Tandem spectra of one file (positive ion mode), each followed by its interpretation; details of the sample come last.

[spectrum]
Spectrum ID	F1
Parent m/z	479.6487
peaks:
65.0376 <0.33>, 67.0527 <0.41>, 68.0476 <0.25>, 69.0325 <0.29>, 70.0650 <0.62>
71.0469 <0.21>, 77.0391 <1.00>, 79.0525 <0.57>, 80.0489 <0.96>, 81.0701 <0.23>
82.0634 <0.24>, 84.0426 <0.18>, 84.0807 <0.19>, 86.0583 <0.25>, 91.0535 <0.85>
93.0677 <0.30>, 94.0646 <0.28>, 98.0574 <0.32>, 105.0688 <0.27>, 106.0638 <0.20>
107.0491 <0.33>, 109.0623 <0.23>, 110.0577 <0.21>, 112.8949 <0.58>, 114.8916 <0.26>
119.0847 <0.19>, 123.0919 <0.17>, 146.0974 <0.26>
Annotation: Fragments with one fitting formula: 123.0919 C7H11N2+, 107.0491 C7H7O+, 84.0807 C5H10N+, 81.0701 C6H9+, 70.0650 C4H8N+. Often a marker: 84.0807 (lysine or pipecolate immonium), 70.0650 (proline immonium); isomers are possible. tR 2.4 min.

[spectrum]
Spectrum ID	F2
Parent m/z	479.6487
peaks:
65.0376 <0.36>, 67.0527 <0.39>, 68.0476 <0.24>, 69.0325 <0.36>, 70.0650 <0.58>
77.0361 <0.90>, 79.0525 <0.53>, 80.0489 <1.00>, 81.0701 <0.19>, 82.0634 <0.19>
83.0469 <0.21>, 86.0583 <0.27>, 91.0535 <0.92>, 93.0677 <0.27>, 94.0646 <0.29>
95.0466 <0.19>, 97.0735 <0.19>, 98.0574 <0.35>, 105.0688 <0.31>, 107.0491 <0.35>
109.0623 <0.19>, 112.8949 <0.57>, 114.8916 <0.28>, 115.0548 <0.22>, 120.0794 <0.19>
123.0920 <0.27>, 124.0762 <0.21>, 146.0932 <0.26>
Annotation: Fragments with one fitting formula: 124.0762 C7H10NO+, 123.0920 C7H11N2+, 115.0548 C9H7+, 107.0491 C7H7O+, 81.0701 C6H9+, 70.0650 C4H8N+. Often a marker: 70.0650 (proline immonium); isomers are possible. tR 2.4 min.

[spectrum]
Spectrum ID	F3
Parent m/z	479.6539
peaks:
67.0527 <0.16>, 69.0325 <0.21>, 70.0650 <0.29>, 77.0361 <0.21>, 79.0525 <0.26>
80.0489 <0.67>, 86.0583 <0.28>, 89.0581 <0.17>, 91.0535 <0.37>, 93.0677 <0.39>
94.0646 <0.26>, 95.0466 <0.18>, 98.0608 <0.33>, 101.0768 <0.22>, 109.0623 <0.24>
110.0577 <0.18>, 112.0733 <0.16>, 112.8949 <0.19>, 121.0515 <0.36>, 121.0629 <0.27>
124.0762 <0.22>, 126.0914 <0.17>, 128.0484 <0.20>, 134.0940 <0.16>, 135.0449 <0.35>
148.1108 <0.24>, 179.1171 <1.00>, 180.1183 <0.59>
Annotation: Fragments with one fitting formula: 126.0914 C7H12NO+, 124.0762 C7H10NO+, 70.0650 C4H8N+. Often a marker: 70.0650 (proline immonium); isomers are possible. tR 2.4 min.

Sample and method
Source given for the study: Water
This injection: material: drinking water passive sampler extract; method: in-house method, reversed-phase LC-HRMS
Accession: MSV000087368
